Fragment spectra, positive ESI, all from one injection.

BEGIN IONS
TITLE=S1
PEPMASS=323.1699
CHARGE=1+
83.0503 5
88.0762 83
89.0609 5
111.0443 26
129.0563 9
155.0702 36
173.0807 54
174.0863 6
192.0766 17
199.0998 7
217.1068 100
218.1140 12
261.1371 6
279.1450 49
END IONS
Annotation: Tentative composition C14H27O8+. (p = 0.89). RT = 1.1 min

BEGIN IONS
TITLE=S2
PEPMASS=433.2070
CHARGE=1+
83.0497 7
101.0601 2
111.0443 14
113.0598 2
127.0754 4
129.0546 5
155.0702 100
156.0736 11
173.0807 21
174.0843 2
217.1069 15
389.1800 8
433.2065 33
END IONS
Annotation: Tentatively 1,4,7,14,17,20-hexaoxacyclohexacosane-8,13,21,26-tetrone, O=C1CCCCC(=O)OCCOCCOC(=O)CCCCC(=O)OCCOCCO1 (C20H32O10, [M+H]+). (p = 0.67). RT = 1.0 min.
Ranked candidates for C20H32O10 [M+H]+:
1,4,7,14,17,20-hexaoxacyclohexacosane-8,13,21,26-tetrone, O=C1CCCCC(=O)OCCOCCOC(=O)CCCCC(=O)OCCOCCO1, p=67%
not listed, p=33%

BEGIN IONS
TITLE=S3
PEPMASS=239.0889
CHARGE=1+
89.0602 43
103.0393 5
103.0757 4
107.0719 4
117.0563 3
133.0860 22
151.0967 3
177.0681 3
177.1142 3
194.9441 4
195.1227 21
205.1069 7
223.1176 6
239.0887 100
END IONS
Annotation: Tentatively Lactone G (AA-DEG), O=C1CCCCC(=O)OCCOCCO1 (C10H16O5, [M+Na]+). This ion alone may not settle the call. (p = 0.58). RT = 1.1 min

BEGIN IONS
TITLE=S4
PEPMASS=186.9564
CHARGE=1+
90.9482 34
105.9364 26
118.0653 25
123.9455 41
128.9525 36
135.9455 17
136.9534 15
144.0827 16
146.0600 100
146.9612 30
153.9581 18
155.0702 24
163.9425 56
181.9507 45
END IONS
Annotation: Reads as inorganic or metal-containing ion. (p = 0.80). RT = 1.1 min

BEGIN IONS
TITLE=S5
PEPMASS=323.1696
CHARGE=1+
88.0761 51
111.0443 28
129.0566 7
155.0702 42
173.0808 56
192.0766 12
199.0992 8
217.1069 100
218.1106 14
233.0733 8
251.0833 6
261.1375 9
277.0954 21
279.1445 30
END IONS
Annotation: Ion formula C14H27O8+; adduct and structure open. Class: Fatty Acyls. This scan alone may not settle the call. (p = 0.97). RT = 1.0 min

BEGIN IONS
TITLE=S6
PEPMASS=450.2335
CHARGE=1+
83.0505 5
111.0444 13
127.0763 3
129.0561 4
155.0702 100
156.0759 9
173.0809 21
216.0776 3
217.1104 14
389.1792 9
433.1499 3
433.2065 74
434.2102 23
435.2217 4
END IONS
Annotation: Likely 1,4,7,14,17,20-hexaoxacyclohexacosane-8,13,21,26-tetrone, O=C1CCCCC(=O)OCCOCCOC(=O)CCCCC(=O)OCCOCCO1 (C20H32O10, [M+NH4]+). Class: Carboxylic acids and derivatives. (p = 0.74). RT = 1.1 min.
Ranked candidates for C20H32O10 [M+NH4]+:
1,4,7,14,17,20-hexaoxacyclohexacosane-8,13,21,26-tetrone, O=C1CCCCC(=O)OCCOCCOC(=O)CCCCC(=O)OCCOCCO1, p=74%
not listed, p=26%

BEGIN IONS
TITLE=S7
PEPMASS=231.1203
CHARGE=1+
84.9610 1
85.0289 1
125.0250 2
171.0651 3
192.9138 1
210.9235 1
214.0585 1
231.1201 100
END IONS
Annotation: Tentative composition C9H20NaO5+. This scan alone may not settle the call. RT = 1.1 min

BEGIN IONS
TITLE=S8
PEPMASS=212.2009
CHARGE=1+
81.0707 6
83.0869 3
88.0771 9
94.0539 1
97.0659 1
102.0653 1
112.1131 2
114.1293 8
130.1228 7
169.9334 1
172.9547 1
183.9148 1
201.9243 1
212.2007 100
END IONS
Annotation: Ion formula C13H26NO+; adduct and structure open. This scan alone may not settle the call. RT = 1.0 min

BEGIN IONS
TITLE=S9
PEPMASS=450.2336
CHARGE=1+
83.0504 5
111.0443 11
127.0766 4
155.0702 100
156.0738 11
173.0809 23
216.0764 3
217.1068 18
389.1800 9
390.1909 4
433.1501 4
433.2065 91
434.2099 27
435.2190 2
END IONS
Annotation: Likely 1,4,7,14,17,20-hexaoxacyclohexacosane-8,13,21,26-tetrone, O=C1CCCCC(=O)OCCOCCOC(=O)CCCCC(=O)OCCOCCO1 (C20H32O10, [M+NH4]+). (p = 0.74). RT = 1.0 min.
Ranked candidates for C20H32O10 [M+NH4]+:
1,4,7,14,17,20-hexaoxacyclohexacosane-8,13,21,26-tetrone, O=C1CCCCC(=O)OCCOCCOC(=O)CCCCC(=O)OCCOCCO1, p=74%
not listed, p=26%

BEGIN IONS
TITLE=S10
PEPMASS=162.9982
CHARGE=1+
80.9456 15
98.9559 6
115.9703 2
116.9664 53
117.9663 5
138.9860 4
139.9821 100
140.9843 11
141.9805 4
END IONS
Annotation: Reads as inorganic or metal-containing ion. (p = 0.80). RT = 1.0 min

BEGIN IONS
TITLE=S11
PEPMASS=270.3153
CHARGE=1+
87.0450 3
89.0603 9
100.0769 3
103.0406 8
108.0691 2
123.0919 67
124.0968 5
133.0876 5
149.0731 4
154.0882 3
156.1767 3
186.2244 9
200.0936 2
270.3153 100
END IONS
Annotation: Tentative composition C18H40N+. This scan alone may not settle the call. RT = 0.9 min

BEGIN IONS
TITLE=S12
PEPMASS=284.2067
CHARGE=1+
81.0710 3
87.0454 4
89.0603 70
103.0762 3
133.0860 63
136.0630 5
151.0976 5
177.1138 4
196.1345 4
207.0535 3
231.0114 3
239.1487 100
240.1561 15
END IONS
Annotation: Tentatively 3,6,9,12,15-Pentaoxaheptadecan-1-ol, CCOCCOCCOCCOCCOCCO (C12H26O6, [M+NH4]+). (p = 0.54). RT = 1.0 min.
Ranked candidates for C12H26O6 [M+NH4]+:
3,6,9,12,15-Pentaoxaheptadecan-1-ol, CCOCCOCCOCCOCCOCCO, p=54%
not listed, p=46%

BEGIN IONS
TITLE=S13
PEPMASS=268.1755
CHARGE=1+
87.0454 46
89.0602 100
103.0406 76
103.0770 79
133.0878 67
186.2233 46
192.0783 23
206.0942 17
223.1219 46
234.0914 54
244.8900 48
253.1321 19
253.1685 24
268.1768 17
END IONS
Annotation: Ion formula C11H26NO6+; adduct and structure open. This scan alone may not settle the call. Some main peaks are unassigned, so the spectrum may be mixed. RT = 1.1 min

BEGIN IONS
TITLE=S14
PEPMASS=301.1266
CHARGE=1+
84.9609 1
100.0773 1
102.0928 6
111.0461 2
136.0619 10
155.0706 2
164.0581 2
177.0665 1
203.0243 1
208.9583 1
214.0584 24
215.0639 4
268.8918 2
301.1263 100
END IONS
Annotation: Ion C13H18N4NaO3+, likely [M+Na]+ of C13H18N4O3; structure open. This ion alone may not settle the call. (p = 0.82). RT = 1.0 min

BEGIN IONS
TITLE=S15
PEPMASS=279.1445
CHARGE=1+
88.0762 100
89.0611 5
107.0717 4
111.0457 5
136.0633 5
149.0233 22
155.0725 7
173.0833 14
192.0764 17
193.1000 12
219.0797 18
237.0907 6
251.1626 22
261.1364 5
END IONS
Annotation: Ion C13H19N4O3+, likely [M+H]+ of C13H18N4O3; structure open. (p = 0.87). RT = 0.9 min

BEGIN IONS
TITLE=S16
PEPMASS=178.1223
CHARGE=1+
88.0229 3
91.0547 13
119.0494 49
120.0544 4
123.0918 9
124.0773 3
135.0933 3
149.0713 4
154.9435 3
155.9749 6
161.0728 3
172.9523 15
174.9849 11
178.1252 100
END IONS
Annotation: Losses from the precursor: C3H9N to 119.0494. By mass alone: 123.0918 C7H11N2+, 91.0547 C7H7+. Commonly read as 91.0547 (benzyl or tropylium), though other structures fit. RT = 1.0 min

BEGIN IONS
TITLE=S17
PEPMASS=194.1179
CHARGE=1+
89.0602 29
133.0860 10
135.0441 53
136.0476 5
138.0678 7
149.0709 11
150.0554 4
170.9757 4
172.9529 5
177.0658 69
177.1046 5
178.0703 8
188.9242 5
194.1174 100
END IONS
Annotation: Ion formula C11H16NO2+; adduct and structure open. RT = 1.1 min

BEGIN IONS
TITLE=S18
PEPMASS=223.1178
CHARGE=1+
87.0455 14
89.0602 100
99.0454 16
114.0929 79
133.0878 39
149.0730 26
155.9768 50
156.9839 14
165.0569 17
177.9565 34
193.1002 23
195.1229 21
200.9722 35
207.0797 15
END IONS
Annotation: Tentative composition C9H19O6+. This scan alone may not settle the call. Some main peaks are unassigned, so the spectrum may be mixed. RT = 0.9 min

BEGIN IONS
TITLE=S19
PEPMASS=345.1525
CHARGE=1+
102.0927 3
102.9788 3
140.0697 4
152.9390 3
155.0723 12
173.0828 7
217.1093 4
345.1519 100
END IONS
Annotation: Tentative composition C14H26NaO8+. This ion alone may not settle the call. RT = 1.0 min

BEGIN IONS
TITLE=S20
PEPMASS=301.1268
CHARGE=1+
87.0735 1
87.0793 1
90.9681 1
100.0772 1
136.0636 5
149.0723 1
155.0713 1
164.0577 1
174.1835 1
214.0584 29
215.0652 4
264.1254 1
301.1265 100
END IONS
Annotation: Ion C13H18N4NaO3+, likely [M+Na]+ of C13H18N4O3; structure open. This ion alone may not settle the call. (p = 0.82). RT = 1.1 min

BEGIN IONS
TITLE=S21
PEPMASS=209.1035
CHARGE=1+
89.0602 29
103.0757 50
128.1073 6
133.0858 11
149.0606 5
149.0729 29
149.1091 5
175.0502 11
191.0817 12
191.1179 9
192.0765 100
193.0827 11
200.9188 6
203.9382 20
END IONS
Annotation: Ion formula C9H13N4O2+; adduct and structure open. This scan alone may not settle the call. (p = 0.98). RT = 1.0 min.
Ranked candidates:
[3-(carbamoylamino)-4-methylphenyl]urea, Cc1ccc(NC(N)=O)cc1NC(N)=O as [M+H]+, p=17%
[3-(carbamoylamino)-2-methylphenyl]urea, Cc1c(NC(N)=O)cccc1NC(N)=O as [M+H]+, p=5%
(3-isocyanato-4-methylphenyl)urea, Cc1ccc(NC(N)=O)cc1N=C=O as [M+NH4]+, p=5%
not listed, p=73%

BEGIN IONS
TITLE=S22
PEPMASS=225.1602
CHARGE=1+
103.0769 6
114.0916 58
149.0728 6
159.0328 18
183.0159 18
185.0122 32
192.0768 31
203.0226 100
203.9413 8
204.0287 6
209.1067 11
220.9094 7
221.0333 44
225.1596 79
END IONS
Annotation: Ion C12H21N2O2+, likely [M+H]+ of C12H20N2O2; structure open. Some main peaks are unassigned, so the spectrum may be mixed. RT = 0.9 min

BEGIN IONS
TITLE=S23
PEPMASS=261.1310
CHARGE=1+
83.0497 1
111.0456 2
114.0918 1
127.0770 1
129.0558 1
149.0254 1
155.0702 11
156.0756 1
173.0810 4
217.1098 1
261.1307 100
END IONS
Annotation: Reads as magnesium adduct ion (MgC12H19N3O2+). (p = 0.65). RT = 1.0 min

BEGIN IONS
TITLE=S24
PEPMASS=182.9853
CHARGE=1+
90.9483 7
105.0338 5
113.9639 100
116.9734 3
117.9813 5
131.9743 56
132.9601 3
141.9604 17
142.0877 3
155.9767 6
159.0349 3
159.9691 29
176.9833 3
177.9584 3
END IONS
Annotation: Reads as inorganic or metal-containing ion. (p = 0.80). RT = 1.0 min

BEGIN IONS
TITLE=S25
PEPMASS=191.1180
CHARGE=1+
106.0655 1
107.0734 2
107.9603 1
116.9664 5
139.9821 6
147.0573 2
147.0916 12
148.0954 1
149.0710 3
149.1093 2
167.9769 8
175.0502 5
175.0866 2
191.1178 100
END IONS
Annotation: Tentative composition C11H15N2O+. This scan alone may not settle the call. RT = 1.0 min

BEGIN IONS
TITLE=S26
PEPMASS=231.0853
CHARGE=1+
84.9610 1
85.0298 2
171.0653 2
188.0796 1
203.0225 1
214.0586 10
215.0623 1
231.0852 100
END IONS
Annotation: Tentative composition C9H12N4NaO2+. (p = 0.57). RT = 0.9 min

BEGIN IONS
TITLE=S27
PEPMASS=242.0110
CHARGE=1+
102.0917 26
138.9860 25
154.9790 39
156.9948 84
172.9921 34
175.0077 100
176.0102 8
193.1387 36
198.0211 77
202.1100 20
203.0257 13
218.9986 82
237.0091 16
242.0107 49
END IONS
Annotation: Reads as iron adduct ion (FeC8H12NO4+). (p = 0.91). RT = 0.9 min

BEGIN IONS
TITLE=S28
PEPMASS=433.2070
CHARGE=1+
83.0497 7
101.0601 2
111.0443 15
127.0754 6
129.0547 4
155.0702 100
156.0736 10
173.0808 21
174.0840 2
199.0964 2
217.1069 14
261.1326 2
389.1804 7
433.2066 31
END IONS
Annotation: Tentatively 1,4,7,14,17,20-hexaoxacyclohexacosane-8,13,21,26-tetrone, O=C1CCCCC(=O)OCCOCCOC(=O)CCCCC(=O)OCCOCCO1 (C20H32O10, [M+H]+). (p = 0.67). RT = 1.1 min.
Ranked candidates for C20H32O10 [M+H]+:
1,4,7,14,17,20-hexaoxacyclohexacosane-8,13,21,26-tetrone, O=C1CCCCC(=O)OCCOCCOC(=O)CCCCC(=O)OCCOCCO1, p=67%
not listed, p=33%

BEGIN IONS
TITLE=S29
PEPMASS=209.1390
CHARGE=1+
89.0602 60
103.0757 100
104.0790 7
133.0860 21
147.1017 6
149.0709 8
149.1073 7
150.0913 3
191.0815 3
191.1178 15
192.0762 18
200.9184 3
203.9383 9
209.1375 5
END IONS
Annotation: Likely COCCOCCOCCOCCO (C9H20O5, [M+H]+). (p = 0.74). RT = 1.1 min.
Ranked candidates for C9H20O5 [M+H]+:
COCCOCCOCCOCCO, p=74%
not listed, p=26%

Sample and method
Source: Homo sapiens
MS platform: Q Exactive
Preparation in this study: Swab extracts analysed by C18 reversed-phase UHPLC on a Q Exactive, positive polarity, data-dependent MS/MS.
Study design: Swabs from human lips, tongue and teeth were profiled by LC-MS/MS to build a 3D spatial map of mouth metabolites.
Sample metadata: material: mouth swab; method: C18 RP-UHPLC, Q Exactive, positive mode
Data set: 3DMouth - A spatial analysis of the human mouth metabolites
Keywords: Human, Swab, Mouth, Teeth
